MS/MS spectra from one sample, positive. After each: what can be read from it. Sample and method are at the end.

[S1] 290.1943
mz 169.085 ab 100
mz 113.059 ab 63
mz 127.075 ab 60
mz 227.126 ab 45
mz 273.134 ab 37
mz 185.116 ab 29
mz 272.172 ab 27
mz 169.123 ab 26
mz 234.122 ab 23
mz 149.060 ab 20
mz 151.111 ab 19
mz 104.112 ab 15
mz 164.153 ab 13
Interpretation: By mass alone: 113.059 C6H9O2+. Candidate ion formulas, none certain: C14H28NO5+ (49% of fragment height). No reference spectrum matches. Observed at 323 s.

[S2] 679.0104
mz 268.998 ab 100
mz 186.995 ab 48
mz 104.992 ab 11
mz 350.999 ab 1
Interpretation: Likely inorganic or metal-containing ion. A better scan would help confirm this. Estimated probability 0.78. Observed at 233 s.

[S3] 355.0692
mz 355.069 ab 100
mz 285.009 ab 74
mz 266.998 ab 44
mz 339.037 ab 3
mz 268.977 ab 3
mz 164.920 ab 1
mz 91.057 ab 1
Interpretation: Likely siloxane background ion. Estimated probability 0.95. Observed at 249 s.

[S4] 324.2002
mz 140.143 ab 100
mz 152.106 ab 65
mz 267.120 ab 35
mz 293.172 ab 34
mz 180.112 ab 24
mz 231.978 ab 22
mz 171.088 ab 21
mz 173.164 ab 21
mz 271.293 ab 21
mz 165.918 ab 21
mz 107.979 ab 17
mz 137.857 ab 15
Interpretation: By mass alone: 152.106 C9H14NO+, 140.143 C9H18N+. No formula scored well. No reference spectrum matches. Observed at 274 s.

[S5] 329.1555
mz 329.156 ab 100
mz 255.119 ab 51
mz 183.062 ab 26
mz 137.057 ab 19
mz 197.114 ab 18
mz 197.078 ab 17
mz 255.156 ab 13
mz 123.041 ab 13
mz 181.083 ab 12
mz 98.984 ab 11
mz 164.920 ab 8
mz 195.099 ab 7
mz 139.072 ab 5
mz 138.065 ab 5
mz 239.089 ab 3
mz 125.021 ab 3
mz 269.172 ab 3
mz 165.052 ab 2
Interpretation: Best ion formula, uncertain: C14H26NaO7+. Another ion of the same compound would help confirm this. Estimated probability 0.70. Observed at 228 s.
Peak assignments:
- 123.041 = C5H8NaO2+
- 125.021 = C4H6NaO3+
- 137.057 = C6H10NaO2+
- 139.072 = C6H12NaO2+
- 165.052 = C7H10NaO3+
- 181.083 = C8H14NaO3+
- 183.062 = C7H12NaO4+
- 195.099 = C9H16NaO3+
- 197.078 = C8H14NaO4+
- 197.114 = C9H18NaO3+
- 239.089 = C10H16NaO5+ (loss of C4H10O2)
- 255.119 = C11H20NaO5+ (loss of C3H6O2)
- 255.156 = C12H24NaO4+ (loss of C2H2O3)
- 329.156 = C14H26NaO7+ (precursor)

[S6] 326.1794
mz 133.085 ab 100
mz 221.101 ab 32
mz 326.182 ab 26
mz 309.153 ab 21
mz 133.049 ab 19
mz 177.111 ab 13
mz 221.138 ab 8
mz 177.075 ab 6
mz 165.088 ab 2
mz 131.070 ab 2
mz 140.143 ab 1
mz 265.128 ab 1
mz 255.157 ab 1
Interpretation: [M+NH4]+ of C13H24O8; a weak lead is 1,3,6,9,12,15,18-heptaoxacycloicosan-2-one, O=C1OCCOCCOCCOCCOCCOCCO1 or something close to it. Estimated probability 0.51. Observed at 273 s.
Peak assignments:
- 133.049 = C5H9O4+
- 133.085 = C6H13O3+
- 177.075 = C7H13O5+
- 177.111 = C8H17O4+
- 221.101 = C9H17O6+
- 221.138 = C10H21O5+
- 309.153 = C13H25O8+ (loss of NH3)
- 326.182 = C13H28NO8+ (precursor)
Structure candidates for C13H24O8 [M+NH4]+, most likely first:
- 1,3,6,9,12,15,18-heptaoxacycloicosan-2-one, O=C1OCCOCCOCCOCCOCCOCCO1, p=0.41
- 1,4,7,10,13,16-hexaoxacyclooctadecane-2-carboxylic acid, O=C(O)C1COCCOCCOCCOCCOCCO1, p=0.05
- other, p=0.54

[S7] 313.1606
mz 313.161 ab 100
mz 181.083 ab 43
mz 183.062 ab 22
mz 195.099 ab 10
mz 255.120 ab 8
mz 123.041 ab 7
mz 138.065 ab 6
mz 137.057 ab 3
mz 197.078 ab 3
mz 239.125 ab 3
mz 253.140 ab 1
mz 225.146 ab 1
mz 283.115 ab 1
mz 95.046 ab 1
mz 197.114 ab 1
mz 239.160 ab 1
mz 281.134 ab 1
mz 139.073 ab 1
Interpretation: C14H26NaO6+; most likely C14H26O6 as [M+Na]+. No structure assigned. Estimated probability 0.87. Observed at 228 s.
Peak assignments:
- 123.041 = C5H8NaO2+
- 137.057 = C6H10NaO2+
- 181.083 = C8H14NaO3+
- 183.062 = C7H12NaO4+
- 195.099 = C9H16NaO3+
- 197.078 = C8H14NaO4+
- 239.125 = C11H20NaO4+ (loss of C3H6O2)
- 255.120 = C11H20NaO5+ (loss of C3H6O)
- 313.161 = C14H26NaO6+ (precursor)

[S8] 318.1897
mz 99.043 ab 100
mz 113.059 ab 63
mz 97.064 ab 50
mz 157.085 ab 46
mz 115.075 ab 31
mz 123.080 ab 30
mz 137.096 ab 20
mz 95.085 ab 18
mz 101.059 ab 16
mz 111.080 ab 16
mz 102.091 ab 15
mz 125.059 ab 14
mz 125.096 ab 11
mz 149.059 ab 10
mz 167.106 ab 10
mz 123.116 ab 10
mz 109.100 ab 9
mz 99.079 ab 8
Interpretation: Candidate ion formulas, none certain: C15H28NO6+ (94% of fragment height). Under C15H28NO6+: assigned ions: 167.106 C10H15O2+, 157.085 C8H13O3+, 149.059 C9H9O2+, 137.096 C9H13O+, 125.096 C8H13O+, 125.059 C7H9O2+, 123.116 C9H15+, 123.080 C8H11O+, 115.075 C6H11O2+, 113.059 C6H9O2+, 111.080 C7H11O+, 102.091 C5H12NO+, 101.059 C5H9O2+, 99.079 C6H11O+, 99.043 C5H7O2+, 97.064 C6H9O+, 95.085 C7H11+. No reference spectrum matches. Observed at 326 s.

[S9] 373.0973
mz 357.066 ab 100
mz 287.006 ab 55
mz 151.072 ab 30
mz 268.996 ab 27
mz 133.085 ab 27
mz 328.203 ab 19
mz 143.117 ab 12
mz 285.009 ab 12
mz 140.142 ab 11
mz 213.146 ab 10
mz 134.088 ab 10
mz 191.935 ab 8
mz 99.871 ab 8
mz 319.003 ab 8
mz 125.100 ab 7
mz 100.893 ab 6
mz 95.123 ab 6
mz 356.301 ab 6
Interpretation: By mass alone: 140.142 C9H18N+, 133.085 C6H13O3+. No formula scored well. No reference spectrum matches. Observed at 261 s.

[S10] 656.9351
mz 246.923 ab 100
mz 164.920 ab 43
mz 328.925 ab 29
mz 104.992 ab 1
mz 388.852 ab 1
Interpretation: Likely inorganic or metal-containing ion. Estimated probability 0.80. Observed at 235 s.

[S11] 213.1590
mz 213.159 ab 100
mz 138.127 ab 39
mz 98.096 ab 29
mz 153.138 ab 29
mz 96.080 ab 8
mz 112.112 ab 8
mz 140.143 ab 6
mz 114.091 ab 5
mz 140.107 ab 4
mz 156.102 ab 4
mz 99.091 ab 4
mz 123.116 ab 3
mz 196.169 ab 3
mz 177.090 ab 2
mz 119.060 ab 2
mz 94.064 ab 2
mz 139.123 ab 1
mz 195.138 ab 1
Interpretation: Best ion formula, uncertain: C11H21N2O2+. Estimated probability 0.73. Observed at 268 s.
Peak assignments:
- 96.080 = C6H10N+
- 98.096 = C6H12N+
- 99.091 = C5H11N2+
- 112.112 = C7H14N+
- 114.091 = C6H12NO+ (loss of C5H9NO)
- 123.116 = C9H15+ (loss of C2H6N2O2)
- 138.127 = C9H16N+ (loss of C2H5NO2)
- 140.107 = C8H14NO+ (loss of C3H7NO)
- 140.143 = C9H18N+ (loss of C2H3NO2)
- 153.138 = C9H17N2+ (loss of C2H4O2)
- 156.102 = C8H14NO2+ (loss of C3H7N)
- 213.159 = C11H21N2O2+ (precursor)

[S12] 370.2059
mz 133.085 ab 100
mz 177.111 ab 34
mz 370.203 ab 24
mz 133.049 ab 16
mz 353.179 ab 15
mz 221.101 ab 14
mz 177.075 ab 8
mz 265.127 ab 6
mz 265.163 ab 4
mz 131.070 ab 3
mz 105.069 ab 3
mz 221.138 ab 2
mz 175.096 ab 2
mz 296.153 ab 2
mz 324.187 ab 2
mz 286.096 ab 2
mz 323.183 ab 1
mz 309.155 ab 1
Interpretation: Losses from the precursor: NH3 to 353.179. Candidate ion formulas, none certain: C15H32NO9+ (87% of fragment height). The first would be C15H28O9 as [M+NH4]+. Under C15H32NO9+: peaks explained: 353.179 C15H29O9+, 265.127 C11H21O7+, 221.101 C9H17O6+, 177.111 C8H17O4+, 177.075 C7H13O5+, 133.085 C6H13O3+, 133.049 C5H9O4+. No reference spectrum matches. Observed at 295 s.

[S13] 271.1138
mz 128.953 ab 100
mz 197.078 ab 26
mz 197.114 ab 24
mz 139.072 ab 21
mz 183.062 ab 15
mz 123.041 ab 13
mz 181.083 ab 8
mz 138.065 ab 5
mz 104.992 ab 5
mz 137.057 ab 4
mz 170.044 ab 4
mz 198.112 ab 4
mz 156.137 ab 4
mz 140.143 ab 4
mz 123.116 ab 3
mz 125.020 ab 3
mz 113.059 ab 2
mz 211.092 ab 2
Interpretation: Best ion formula, uncertain: C11H20NaO6+. The call may need more than this one scan. Observed at 239 s.

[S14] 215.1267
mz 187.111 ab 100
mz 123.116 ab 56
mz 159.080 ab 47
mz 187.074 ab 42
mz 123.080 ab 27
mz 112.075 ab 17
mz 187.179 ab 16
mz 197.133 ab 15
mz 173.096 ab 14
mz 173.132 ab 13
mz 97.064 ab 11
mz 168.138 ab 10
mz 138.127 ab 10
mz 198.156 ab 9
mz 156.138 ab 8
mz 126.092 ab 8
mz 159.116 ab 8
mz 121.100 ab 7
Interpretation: Best ion formula, uncertain: C11H19O4+. The call may need more than this one scan. Observed at 289 s.

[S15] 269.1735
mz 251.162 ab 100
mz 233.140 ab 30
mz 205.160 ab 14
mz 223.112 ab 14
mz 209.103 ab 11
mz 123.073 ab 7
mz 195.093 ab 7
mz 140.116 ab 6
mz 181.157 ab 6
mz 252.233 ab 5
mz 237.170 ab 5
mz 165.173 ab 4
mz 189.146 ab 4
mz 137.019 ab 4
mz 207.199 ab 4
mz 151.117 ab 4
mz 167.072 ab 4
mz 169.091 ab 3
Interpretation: Best ion formula, uncertain: C15H25O4+. Observed at 311 s.

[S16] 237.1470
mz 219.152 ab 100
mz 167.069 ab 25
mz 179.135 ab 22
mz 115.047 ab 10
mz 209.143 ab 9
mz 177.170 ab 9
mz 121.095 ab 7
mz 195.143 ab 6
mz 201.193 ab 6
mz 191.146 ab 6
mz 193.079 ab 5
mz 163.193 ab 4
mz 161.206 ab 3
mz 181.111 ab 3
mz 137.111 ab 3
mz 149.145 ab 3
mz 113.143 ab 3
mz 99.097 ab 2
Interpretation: Ion formula C14H21O3+; adduct and structure open. A better scan would help confirm this. Much of the strong signal is not assigned to this ion. Observed at 337 s.

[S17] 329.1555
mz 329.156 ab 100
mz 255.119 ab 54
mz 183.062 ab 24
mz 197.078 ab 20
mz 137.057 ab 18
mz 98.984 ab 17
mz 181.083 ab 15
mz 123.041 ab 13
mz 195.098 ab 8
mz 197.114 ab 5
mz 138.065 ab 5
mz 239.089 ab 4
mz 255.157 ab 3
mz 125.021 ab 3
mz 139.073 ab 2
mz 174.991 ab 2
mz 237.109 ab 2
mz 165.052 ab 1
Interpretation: Candidate ion formulas, none certain: C14H26NaO7+ (95% of fragment height). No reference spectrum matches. Observed at 293 s.

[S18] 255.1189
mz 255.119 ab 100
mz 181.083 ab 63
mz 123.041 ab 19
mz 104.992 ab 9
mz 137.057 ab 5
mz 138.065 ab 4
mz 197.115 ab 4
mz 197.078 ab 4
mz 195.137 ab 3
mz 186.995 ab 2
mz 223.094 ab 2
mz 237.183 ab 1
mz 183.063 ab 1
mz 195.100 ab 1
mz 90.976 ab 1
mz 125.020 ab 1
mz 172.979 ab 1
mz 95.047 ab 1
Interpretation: Best ion formula, uncertain: C11H20NaO5+. Estimated probability 0.65. Observed at 233 s.
Peak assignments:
- 123.041 = C5H8NaO2+
- 137.057 = C6H10NaO2+
- 181.083 = C8H14NaO3+ (loss of C3H6O2)
- 197.078 = C8H14NaO4+ (loss of C3H6O)
- 197.115 = C9H18NaO3+ (loss of C2H2O2)
- 255.119 = C11H20NaO5+ (precursor)

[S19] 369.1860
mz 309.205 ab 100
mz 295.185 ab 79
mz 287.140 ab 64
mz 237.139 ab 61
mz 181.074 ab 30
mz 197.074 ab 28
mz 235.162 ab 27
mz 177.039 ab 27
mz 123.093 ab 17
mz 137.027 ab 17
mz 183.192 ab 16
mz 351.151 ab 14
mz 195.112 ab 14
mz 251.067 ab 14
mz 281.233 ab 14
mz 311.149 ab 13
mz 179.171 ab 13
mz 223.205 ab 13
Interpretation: Best ion formula, uncertain: C17H30NaO7+. A better scan would help confirm this. Much of the strong signal is not assigned to this ion. Observed at 231 s.

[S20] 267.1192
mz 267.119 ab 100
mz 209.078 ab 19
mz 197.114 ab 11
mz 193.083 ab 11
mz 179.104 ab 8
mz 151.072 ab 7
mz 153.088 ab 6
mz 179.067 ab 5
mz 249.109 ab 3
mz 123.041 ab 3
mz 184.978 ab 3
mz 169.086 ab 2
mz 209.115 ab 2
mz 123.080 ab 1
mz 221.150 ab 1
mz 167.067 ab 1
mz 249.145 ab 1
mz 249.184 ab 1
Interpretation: Best ion formula, uncertain: C12H20NaO5+. The call may need more than this one scan. Estimated probability 0.76. Observed at 237 s.
Peak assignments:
- 123.041 = C5H8NaO2+
- 123.080 = C8H11O+
- 151.072 = C7H12NaO2+
- 153.088 = C7H14NaO2+
- 167.067 = C7H12NaO3+
- 169.086 = C9H13O3+ (loss of C3H7NaO2)
- 179.067 = C8H12NaO3+ (loss of C4H8O2)
- 179.104 = C9H16NaO2+ (loss of C3H4O3)
- 193.083 = C9H14NaO3+ (loss of C3H6O2)
- 197.114 = C9H18NaO3+ (loss of C3H2O2)
- 209.078 = C9H14NaO4+ (loss of C3H6O)
- 209.115 = C10H18NaO3+ (loss of C2H2O2)
- 249.109 = C12H18NaO4+ (loss of H2O)
- 267.119 = C12H20NaO5+ (precursor)

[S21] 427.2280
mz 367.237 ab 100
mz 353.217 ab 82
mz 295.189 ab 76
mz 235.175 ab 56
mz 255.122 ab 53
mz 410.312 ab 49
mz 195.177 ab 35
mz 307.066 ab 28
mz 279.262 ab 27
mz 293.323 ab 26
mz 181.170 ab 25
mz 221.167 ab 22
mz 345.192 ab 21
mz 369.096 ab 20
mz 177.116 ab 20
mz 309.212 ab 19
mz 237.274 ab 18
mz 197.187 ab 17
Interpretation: Ion formula C20H36NaO8+; adduct and structure open. A better scan would help confirm this. Much of the strong signal is not assigned to this ion. Observed at 237 s.

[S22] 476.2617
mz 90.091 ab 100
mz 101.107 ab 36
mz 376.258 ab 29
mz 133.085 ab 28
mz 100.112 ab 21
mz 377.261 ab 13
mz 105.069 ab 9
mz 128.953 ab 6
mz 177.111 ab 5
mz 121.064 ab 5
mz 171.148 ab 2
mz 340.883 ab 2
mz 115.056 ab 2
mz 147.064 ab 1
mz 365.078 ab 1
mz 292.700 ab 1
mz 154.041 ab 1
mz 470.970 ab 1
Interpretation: By mass alone: 105.069 C8H9+, 101.107 C5H13N2+, 100.112 C6H14N+, 90.091 C4H12NO+. No formula scored well. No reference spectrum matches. Observed at 243 s.

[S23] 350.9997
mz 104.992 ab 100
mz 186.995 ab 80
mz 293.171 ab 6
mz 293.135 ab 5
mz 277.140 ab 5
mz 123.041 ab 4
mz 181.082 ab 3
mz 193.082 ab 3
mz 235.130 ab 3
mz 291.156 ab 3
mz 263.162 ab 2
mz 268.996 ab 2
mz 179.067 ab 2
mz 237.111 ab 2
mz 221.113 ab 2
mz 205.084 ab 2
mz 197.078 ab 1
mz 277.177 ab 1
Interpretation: Likely salt cluster ion: C8H12O8Na5+. Estimated probability 0.97. Observed at 231 s.

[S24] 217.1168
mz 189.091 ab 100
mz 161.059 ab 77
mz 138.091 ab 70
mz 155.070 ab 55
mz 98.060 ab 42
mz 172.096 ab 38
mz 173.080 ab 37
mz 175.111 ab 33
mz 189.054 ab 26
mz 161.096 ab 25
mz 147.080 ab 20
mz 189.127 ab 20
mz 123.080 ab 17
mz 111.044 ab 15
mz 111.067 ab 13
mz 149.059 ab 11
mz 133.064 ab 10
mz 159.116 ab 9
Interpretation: Losses from the precursor: CH3NO to 172.096. By mass alone: 172.096 C8H14NO3+, 155.070 C8H11O3+, 138.091 C8H12NO+, 111.044 C6H7O2+. No formula scored well. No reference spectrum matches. Observed at 279 s.

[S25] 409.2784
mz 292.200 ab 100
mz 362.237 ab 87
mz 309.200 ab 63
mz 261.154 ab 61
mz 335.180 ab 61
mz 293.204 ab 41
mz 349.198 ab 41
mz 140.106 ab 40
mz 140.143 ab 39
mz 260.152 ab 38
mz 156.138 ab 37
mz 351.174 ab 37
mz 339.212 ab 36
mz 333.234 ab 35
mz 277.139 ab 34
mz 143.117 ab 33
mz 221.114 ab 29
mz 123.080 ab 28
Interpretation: By mass alone: 156.138 C9H18NO+, 143.117 C7H15N2O+, 140.143 C9H18N+. No formula scored well. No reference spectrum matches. Observed at 337 s.

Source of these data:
Organism or sample type: Homo sapiens
Acquired on: LTQ Orbitrap Velos
Sample: extract: MPLEx chloroform phase (lipids); material: primary human microvascular endothelial cells; time: 0 h; method: lipidomics, positive mode, HSS T3 column, LTQ Orbitrap Velos; treatment: mock infection
Data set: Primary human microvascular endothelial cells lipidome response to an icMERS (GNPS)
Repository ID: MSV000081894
